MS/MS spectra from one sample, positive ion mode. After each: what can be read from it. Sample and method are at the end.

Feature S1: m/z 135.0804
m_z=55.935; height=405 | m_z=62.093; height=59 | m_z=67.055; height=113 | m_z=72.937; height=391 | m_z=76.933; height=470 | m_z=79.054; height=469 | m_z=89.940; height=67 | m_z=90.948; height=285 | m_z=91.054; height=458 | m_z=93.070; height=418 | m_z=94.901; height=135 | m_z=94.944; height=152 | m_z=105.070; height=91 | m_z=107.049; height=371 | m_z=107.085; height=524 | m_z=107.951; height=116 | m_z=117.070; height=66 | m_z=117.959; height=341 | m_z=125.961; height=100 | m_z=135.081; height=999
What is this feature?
Ion formula C9H11O+; adduct and structure open. Retention 4.8 min.

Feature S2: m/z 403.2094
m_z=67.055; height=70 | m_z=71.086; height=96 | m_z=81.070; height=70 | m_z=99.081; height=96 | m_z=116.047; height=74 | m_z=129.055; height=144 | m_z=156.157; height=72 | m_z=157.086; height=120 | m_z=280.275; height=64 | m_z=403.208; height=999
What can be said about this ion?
Best ion formula, uncertain: C21H32NaO6+. This ion alone may not settle the call. Confidence 0.56. Retention 5.4 min.
Peaks: 67.055 C5H7+; 71.086 C5H11+; 81.070 C6H9+; 99.081 C6H11O+; 129.055 C6H9O3+; 157.086 C8H13O3+; 403.208 precursor

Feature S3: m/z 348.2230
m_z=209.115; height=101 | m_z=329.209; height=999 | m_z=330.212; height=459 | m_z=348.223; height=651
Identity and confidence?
Best ion formula, uncertain: C19H32NaO4+. What was isolated is the M+1 isotope of that ion. Confidence 0.58. Retention 7.4 min.

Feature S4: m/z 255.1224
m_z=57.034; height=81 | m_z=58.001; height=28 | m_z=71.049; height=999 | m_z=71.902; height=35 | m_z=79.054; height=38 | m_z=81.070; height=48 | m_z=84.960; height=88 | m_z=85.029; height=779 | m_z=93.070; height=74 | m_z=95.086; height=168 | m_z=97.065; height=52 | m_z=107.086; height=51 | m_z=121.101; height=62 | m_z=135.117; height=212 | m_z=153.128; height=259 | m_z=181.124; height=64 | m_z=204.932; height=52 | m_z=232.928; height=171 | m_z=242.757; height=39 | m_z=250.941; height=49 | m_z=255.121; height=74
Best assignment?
Formula candidates: C13H19O5+, score 0.73. If right, neutral C13H18O5, [M+H]+. Assuming C13H19O5+: fragment formulas: 153.128 C10H17O+, 135.117 C10H15+, 121.101 C9H13+, 107.086 C8H11+, 97.065 C6H9O+, 95.086 C7H11+, 93.070 C7H9+, 85.029 C4H5O2+, 81.070 C6H9+, 71.049 C4H7O+, 57.034 C3H5O+. Retention 3.6 min.

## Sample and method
Organism: Mus musculus
Instrument: Q Exactive
Sample: material: adrenal gland; sex: female; method: C18 reverse phase, positive ESI, Q Exactive; extract: methanol-water (1:1)
Study: ABX 3D Mouse Plates 17-21
